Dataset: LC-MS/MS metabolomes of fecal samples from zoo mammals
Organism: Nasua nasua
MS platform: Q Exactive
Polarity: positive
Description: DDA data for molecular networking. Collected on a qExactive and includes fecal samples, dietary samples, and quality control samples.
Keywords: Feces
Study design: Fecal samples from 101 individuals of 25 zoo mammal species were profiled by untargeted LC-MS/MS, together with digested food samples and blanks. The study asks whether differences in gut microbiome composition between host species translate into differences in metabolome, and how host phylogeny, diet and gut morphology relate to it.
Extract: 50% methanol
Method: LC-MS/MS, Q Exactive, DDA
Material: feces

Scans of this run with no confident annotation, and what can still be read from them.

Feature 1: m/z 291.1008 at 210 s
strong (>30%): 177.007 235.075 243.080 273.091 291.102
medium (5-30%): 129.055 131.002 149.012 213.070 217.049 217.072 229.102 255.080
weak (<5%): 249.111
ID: Mass differences fit H2O to 273.091. Low-mass fragments fit 129.055 C6H9O3+.

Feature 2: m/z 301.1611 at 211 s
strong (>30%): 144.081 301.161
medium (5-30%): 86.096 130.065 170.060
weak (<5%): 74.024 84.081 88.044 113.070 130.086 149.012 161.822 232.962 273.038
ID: Low-mass fragments fit 130.086 C6H12NO2+, 86.096 C5H12N+, 74.024 C2H4NO2+. Often a marker: 86.096 (leucine or isoleucine immonium); isomers are possible.

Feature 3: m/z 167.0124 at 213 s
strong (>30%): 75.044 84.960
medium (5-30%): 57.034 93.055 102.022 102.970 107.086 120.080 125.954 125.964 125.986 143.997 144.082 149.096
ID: Likely inorganic or metal-containing ion. This scan alone may not settle the call. Estimated probability 0.78.
